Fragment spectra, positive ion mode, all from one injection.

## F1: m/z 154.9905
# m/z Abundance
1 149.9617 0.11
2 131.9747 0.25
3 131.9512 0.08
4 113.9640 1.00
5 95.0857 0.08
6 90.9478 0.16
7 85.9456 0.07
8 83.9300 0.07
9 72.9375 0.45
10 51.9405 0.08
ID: Likely inorganic or metal-containing ion. Confidence 0.80. Retention 2.1 min.

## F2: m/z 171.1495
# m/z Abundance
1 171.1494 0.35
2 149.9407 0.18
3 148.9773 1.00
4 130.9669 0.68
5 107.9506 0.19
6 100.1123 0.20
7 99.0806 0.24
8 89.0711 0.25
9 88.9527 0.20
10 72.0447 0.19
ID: Tentative composition C9H19N2O+. Much of the strong signal is not assigned to this ion. Retention 2.1 min.

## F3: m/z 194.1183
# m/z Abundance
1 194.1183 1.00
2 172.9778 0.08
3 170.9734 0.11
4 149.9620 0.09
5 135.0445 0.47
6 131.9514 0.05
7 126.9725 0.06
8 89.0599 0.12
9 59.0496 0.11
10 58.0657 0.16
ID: Tentative composition C11H16NO2+. Confidence 0.66. Retention 2.1 min.
Chance of each structure for C11H16NO2 [M]+: 47% (3-carboxyphenyl)methyl-trimethylazanium, C[N+](C)(C)Cc1cccc(C(=O)O)c1; 5% (4-carboxyphenyl)methyl-trimethylazanium, C[N+](C)(C)Cc1ccc(C(=O)O)cc1; 48% not listed
Fragment ions: 58.0657 C3H8N+; 59.0496 C3H7O+; 135.0445 C8H7O2+ loss of C3H9N; 194.1183 precursor

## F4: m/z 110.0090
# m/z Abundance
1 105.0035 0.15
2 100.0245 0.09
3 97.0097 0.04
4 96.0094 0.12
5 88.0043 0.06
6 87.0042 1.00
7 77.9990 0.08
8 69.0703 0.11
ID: Reads as magnesium adduct ion (MgC3H4NO2+). Confidence 0.94. Retention 2.2 min.

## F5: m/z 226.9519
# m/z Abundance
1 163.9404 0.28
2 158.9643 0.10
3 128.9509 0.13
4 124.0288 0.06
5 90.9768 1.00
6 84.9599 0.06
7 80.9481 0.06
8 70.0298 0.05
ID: Likely inorganic or metal-containing ion. Confidence 0.80. Retention 2.2 min.

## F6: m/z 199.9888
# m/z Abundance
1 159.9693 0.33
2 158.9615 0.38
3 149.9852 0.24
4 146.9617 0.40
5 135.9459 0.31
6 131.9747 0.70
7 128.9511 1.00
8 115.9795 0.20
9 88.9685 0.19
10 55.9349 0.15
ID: Likely inorganic or metal-containing ion. Confidence 0.80. Retention 2.2 min.

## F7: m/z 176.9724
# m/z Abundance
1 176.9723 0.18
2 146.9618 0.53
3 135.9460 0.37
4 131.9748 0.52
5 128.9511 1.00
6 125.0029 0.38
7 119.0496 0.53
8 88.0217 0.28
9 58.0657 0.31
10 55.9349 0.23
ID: Likely inorganic or metal-containing ion. Confidence 0.80. Retention 2.3 min.

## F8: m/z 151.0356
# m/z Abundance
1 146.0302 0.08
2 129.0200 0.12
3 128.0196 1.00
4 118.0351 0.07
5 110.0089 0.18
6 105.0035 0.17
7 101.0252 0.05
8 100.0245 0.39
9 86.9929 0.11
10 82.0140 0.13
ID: Reads as magnesium adduct ion (MgC5H7N2O2+). Confidence 0.79. Retention 2.3 min.

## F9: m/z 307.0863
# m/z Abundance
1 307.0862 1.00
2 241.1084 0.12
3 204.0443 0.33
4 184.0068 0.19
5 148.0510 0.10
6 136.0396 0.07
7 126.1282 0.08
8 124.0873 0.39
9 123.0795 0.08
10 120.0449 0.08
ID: [M+H]+ of C13H14N4O3S, probably Cc1cc(C)nc(NS(=O)(=O)c2ccc(NC=O)cc2)n1. Likely class: Benzene and substituted derivatives. Confidence 0.71. Retention 2.3 min.
Chance of each structure for C13H14N4O3S [M+H]+: 71% Cc1cc(C)nc(NS(=O)(=O)c2ccc(NC=O)cc2)n1; 29% not listed
Fragment ions: 120.0449 C7H6NO+ (*c1ccc(NC=O)cc1); 123.0795 C6H9N3+•; 124.0873 C6H10N3+ (*Nc1nc(C)cc(C)n1); 136.0396 C7H6NO2+; 148.0510 C7H6N3O+; 184.0068 C7H6NO3S+ (*S(=O)(=O)c1ccc(NC=O)cc1); 204.0443 C6H10N3O3S+; 241.1084 C13H13N4O+ loss of H2O2S; 307.0862 precursor

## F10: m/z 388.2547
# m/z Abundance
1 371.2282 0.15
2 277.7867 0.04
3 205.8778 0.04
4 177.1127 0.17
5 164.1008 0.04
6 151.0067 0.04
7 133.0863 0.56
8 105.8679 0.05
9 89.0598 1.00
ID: [M+NH4]+ of C16H34O9, probably Octaethylene glycol, OCCOCCOCCOCCOCCOCCOCCOCCO. Likely class: Organooxygen compounds. Confidence 0.88. Retention 2.4 min.
Chance of each structure for C16H34O9 [M+NH4]+: 88% Octaethylene glycol, OCCOCCOCCOCCOCCOCCOCCOCCO; 12% not listed
Fragment ions: 89.0598 C4H9O2+ (*CCOCCO); 133.0863 C6H13O3+ (*CCOCCOCCO); 177.1127 C8H17O4+ (*CCOCCOCCOCCO); 371.2282 C16H35O9+ loss of NH3

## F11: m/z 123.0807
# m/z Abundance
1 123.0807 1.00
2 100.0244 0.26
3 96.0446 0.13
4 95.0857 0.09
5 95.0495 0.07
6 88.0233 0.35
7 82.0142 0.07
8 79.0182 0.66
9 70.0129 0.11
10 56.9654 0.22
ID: Likely formula C8H10O ([M+H]+, ion C8H11O+). Retention 2.4 min.

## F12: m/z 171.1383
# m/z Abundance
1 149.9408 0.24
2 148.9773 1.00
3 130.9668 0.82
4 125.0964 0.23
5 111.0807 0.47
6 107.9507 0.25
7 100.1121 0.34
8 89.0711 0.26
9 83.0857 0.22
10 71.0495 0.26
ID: Likely formula C10H18O2 ([M+H]+, ion C10H19O2+). Much of the strong signal is not assigned to this ion. Retention 2.4 min.

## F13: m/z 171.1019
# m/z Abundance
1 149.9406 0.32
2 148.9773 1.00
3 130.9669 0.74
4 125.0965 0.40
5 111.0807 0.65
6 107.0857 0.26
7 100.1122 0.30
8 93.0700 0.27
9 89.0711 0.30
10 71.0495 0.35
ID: Likely formula C9H14O3 ([M+H]+, ion C9H15O3+). Much of the strong signal is not assigned to this ion. Retention 2.4 min.

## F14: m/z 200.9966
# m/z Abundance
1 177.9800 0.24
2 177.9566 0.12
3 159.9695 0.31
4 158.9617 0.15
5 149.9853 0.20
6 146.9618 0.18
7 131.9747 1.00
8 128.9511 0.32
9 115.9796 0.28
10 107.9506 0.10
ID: Likely inorganic or metal-containing ion. Confidence 0.80. Retention 2.4 min.

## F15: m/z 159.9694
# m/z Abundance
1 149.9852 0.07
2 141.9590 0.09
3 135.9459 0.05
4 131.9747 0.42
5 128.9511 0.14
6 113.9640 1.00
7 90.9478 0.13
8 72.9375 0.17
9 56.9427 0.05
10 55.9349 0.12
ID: Likely inorganic or metal-containing ion. Confidence 0.80. Retention 2.4 min.

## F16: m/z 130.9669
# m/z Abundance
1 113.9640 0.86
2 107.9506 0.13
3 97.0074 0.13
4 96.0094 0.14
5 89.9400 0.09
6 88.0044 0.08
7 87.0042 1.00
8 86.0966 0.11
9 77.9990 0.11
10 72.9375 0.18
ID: Reads as iron adduct ion (FeC2H5NO2+). This scan alone may not settle the call. Confidence 0.95. Retention 2.4 min.

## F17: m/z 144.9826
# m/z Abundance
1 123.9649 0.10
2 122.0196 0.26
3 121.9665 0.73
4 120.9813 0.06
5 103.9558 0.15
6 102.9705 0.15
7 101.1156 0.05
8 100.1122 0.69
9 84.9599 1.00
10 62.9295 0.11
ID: Likely inorganic or metal-containing ion. Confidence 0.80. Retention 2.5 min.

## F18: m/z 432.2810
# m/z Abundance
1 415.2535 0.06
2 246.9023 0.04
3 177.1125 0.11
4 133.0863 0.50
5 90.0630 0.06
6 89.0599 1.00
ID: [M+NH4]+ of C18H38O10, probably Nonaethylene glycol, OCCOCCOCCOCCOCCOCCOCCOCCOCCO. Likely class: Organooxygen compounds. Confidence 0.86. Retention 2.5 min.
Chance of each structure for C18H38O10 [M+NH4]+: 86% Nonaethylene glycol, OCCOCCOCCOCCOCCOCCOCCOCCOCCO; 14% not listed
Fragment ions: 89.0599 C4H9O2+ (*CCOCCO); 133.0863 C6H13O3+ (*CCOCCOCCO); 177.1125 C8H17O4+ (*CCOCCOCCOCCO); 415.2535 C18H39O10+ loss of NH3

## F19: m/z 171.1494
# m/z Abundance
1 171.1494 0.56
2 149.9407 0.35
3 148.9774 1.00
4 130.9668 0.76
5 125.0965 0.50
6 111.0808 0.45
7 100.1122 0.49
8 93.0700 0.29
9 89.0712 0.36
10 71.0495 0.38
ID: Likely formula C9H18N2O ([M+H]+, ion C9H19N2O+). This scan alone may not settle the call. Confidence 0.80. Retention 2.5 min.
Fragment ions: 71.0495 C4H7O+; 89.0712 C3H9N2O+ loss of C6H10; 93.0700 C7H9+ loss of C2H10N2O; 100.1122 C6H14N+ loss of C3H5NO; 111.0808 C7H11O+ loss of C2H8N2; 125.0965 C8H13O+ loss of CH6N2; 171.1494 precursor

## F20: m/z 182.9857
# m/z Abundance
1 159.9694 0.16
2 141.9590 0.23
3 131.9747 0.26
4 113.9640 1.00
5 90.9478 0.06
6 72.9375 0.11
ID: Likely inorganic or metal-containing ion. Confidence 0.80. Retention 2.5 min.

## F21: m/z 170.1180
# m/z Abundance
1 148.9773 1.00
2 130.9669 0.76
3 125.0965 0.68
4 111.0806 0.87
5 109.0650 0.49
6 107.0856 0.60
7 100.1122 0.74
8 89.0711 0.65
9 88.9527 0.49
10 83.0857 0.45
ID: The ion is C9H16NO2+. May be an in-source fragment. Confidence 1.00. Retention 2.5 min.
Fragment ions: 83.0857 C6H11+ loss of C3H5NO2; 100.1122 C6H14N+ loss of C3H2O2; 107.0856 C8H11+ loss of CH5NO2; 109.0650 C7H9O+ loss of C2H7NO; 111.0806 C7H11O+ loss of C2H5NO; 125.0965 C8H13O+ loss of CH3NO

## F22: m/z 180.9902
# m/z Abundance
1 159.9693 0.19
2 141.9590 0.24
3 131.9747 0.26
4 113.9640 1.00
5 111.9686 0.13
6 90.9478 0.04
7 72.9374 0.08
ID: Likely inorganic or metal-containing ion. Confidence 0.80. Retention 2.6 min.

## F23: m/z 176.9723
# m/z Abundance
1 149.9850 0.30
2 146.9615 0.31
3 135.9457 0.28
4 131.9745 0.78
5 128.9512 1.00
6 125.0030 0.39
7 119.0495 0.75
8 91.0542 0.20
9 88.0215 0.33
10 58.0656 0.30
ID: Reads as iron adduct ion (FeC3H7NO4+). Confidence 0.95. Retention 2.6 min.

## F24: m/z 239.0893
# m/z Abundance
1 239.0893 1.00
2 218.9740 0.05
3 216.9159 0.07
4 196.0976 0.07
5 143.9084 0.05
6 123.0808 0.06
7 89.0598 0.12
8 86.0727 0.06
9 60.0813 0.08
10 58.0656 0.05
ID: The ion is C10H16NaO5+. This ion alone may not settle the call. Retention 2.7 min.

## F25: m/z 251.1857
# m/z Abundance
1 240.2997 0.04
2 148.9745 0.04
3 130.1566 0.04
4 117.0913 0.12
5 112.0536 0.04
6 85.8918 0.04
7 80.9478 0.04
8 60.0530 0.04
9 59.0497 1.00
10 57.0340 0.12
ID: Tentatively Tetrapropylene glycol, CC(O)COC(C)COC(C)COC(C)CO (C12H26O5, [M+H]+). Likely class: Organooxygen compounds. This scan alone may not settle the call. Confidence 0.59. Retention 2.7 min.
Chance of each structure for C12H26O5 [M+H]+: 59% Tetrapropylene glycol, CC(O)COC(C)COC(C)COC(C)CO; 3% CC(O)COC(C)COCC(C)OCC(C)O; 38% not listed
Fragment ions: 57.0340 C3H5O+; 59.0497 C3H7O+; 117.0913 C6H13O2+

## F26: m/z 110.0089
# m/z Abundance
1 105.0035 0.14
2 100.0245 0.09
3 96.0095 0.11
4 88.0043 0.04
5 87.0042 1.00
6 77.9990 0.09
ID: Reads as magnesium adduct ion (MgC3H4NO2+). Confidence 0.94. Retention 2.7 min.

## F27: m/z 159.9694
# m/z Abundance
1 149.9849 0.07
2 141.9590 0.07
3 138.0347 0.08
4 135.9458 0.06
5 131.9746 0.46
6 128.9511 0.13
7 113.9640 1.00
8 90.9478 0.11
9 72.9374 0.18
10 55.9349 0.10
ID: Likely inorganic or metal-containing ion. Confidence 0.80. Retention 2.8 min.

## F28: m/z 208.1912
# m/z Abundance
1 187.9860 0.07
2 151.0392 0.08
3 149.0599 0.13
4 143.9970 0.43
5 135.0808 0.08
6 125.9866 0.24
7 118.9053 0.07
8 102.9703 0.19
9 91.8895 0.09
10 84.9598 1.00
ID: Tentative composition C10H26NO3+. This scan alone may not settle the call. Much of the strong signal is not assigned to this ion. Retention 2.8 min.

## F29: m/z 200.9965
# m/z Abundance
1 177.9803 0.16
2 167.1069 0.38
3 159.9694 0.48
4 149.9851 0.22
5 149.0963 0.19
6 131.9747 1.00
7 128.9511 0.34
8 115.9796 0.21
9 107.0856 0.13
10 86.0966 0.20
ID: Likely inorganic or metal-containing ion. Confidence 0.80. Retention 2.8 min.

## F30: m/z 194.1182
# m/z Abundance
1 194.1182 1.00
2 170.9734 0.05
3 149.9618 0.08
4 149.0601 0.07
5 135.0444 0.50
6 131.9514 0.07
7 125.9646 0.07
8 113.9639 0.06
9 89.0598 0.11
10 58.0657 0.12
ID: Tentative composition C11H16NO2+. Confidence 0.66. Retention 2.8 min.
Chance of each structure for C11H16NO2 [M]+: 47% (3-carboxyphenyl)methyl-trimethylazanium, C[N+](C)(C)Cc1cccc(C(=O)O)c1; 5% (4-carboxyphenyl)methyl-trimethylazanium, C[N+](C)(C)Cc1ccc(C(=O)O)cc1; 48% not listed
Fragment ions: 58.0657 C3H8N+; 135.0444 C8H7O2+ loss of C3H9N; 149.0601 C9H9O2+ loss of C2H7N; 194.1182 precursor

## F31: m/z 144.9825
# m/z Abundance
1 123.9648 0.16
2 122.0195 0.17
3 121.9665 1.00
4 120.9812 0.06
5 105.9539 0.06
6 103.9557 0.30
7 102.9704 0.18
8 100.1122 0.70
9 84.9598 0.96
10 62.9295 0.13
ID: Likely inorganic or metal-containing ion. Confidence 0.80. Retention 2.9 min.

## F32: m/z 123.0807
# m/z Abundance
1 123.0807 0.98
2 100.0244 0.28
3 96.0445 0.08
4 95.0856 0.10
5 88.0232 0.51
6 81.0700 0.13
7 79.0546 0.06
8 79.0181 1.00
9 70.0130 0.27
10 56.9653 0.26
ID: Likely formula C8H10O ([M+H]+, ion C8H11O+). Retention 2.9 min.

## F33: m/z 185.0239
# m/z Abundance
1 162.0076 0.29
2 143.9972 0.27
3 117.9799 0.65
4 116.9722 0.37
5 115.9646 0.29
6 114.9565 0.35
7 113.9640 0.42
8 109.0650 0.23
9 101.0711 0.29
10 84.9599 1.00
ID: Likely inorganic or metal-containing ion. Confidence 0.80. Retention 2.9 min.

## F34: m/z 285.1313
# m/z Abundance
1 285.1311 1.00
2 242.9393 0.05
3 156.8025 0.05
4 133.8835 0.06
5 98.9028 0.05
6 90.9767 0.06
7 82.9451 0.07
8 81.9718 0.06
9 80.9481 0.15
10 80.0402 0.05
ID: The ion is C12H22NaO6+. This ion alone may not settle the call. Retention 2.9 min.
